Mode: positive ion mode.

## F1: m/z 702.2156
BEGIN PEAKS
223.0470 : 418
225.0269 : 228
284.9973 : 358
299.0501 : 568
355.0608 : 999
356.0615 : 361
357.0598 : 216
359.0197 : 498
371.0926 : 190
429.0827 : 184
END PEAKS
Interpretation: Formula candidates: C32H36N3O15+ 0.10. It comes off at 6.9 min.

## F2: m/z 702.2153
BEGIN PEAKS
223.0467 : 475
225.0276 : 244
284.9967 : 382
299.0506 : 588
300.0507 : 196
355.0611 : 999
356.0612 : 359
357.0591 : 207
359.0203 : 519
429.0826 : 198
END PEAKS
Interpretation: Formula candidates: C32H36N3O15+ 0.11. It comes off at 6.9 min.

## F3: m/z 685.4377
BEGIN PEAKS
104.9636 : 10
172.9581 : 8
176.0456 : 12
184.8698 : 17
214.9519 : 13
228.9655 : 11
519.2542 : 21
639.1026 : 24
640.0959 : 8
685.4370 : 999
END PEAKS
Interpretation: Composition C42H63NaO4P+; not identified further. This ion alone may not settle the call. It comes off at 7.0 min.

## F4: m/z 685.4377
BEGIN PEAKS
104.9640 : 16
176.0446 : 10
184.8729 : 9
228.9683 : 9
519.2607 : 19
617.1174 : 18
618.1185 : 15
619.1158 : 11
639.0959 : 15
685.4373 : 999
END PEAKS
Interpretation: Composition C42H63NaO4P+; not identified further. This ion alone may not settle the call. It comes off at 7.0 min.

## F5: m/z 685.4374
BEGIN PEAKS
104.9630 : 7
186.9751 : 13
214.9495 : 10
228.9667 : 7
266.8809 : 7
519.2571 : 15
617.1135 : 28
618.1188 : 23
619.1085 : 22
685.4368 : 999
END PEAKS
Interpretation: Composition C42H63NaO4P+; not identified further. This ion alone may not settle the call. It comes off at 7.1 min.

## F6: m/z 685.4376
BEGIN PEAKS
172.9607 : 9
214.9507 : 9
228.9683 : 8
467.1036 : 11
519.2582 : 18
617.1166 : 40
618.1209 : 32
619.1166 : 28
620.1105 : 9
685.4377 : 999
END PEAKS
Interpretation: Composition C42H63NaO4P+; not identified further. This ion alone may not settle the call. It comes off at 7.1 min.

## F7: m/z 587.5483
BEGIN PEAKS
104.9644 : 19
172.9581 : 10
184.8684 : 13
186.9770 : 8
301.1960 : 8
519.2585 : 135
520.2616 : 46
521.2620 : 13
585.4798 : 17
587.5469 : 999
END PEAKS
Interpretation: Likely inorganic or metal-containing ion. This scan alone may not settle the call. It comes off at 7.2 min.

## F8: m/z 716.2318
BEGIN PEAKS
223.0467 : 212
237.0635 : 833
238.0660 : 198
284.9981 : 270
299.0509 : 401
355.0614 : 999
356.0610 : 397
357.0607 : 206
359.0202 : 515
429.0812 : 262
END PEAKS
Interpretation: Formula candidates: C33H38N3O15+ 0.10. It comes off at 7.5 min.

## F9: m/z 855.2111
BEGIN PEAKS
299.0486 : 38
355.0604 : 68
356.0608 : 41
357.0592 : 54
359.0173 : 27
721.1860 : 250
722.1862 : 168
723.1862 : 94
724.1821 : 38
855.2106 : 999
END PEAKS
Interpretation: Best ion formula, uncertain: C42H40NaO18+. This scan alone may not settle the call. It comes off at 7.5 min.
Annotated peaks: 721.1860: C38H34NaO13+ | 722.1862: C36H34O16+• | 724.1821: C39H32O14+• | 855.2106: precursor

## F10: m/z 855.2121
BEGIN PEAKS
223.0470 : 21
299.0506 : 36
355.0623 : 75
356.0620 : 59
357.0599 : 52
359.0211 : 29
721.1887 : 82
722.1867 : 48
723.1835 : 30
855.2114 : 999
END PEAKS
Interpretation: Best ion formula, uncertain: C42H40NaO18+. This scan alone may not settle the call. It comes off at 7.5 min.
Annotated peaks: 355.0623: C13H16NaO10+ | 359.0211: C11H12NaO12+ | 722.1867: C36H34O16+• | 855.2114: precursor

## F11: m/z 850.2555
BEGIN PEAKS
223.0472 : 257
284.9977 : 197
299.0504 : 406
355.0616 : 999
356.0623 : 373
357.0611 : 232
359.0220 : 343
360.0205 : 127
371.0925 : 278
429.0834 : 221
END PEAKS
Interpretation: Best ion formula, uncertain: C42H44NO18+. This ion alone may not settle the call. It comes off at 7.5 min.
Annotated peaks: 223.0472: C10H9NO5+• | 284.9977: C6H7NO12+• | 357.0611: C18H13O8+ | 360.0205: C12H10NO12+ | 371.0925: C23H15O5+ | 429.0834: C21H17O10+

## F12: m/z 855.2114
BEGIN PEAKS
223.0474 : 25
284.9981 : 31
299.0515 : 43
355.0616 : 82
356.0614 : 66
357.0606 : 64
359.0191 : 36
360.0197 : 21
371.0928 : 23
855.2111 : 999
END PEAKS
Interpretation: Best ion formula, uncertain: C42H40NaO18+. This scan alone may not settle the call. It comes off at 7.5 min.
Annotated peaks: 299.0515: C14H12NaO6+ | 357.0606: C18H13O8+ | 371.0928: C23H15O5+ | 855.2111: precursor

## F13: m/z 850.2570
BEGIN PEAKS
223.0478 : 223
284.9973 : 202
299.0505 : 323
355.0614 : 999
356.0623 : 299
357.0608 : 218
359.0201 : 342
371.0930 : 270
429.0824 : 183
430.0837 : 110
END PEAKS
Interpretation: Best ion formula, uncertain: C42H44NO18+. This ion alone may not settle the call. It comes off at 7.6 min.
Annotated peaks: 223.0478: C10H9NO5+• | 284.9973: C6H7NO12+• | 357.0608: C18H13O8+ | 371.0930: C23H15O5+ | 429.0824: C21H17O10+ | 430.0837: C13H20NO15+

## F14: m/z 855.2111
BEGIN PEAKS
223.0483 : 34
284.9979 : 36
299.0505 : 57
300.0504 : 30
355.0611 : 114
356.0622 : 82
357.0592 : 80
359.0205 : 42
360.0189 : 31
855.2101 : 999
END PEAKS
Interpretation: Best ion formula, uncertain: C42H40NaO18+. This scan alone may not settle the call. It comes off at 7.6 min.

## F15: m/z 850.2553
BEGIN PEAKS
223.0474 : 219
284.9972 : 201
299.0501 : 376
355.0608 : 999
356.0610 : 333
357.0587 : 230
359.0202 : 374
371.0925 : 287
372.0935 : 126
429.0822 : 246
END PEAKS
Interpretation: Best ion formula, uncertain: C42H44NO18+. This ion alone may not settle the call. It comes off at 7.6 min.
Annotated peaks: 223.0474: C10H9NO5+• | 284.9972: C6H7NO12+• | 356.0610: C14H14NO10+ | 357.0587: C18H13O8+ | 371.0925: C23H15O5+ | 429.0822: C21H17O10+

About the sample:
Acquired on: impact HD
Study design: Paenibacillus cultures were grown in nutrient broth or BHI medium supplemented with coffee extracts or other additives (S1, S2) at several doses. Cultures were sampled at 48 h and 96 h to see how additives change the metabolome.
Run type: blank
Project: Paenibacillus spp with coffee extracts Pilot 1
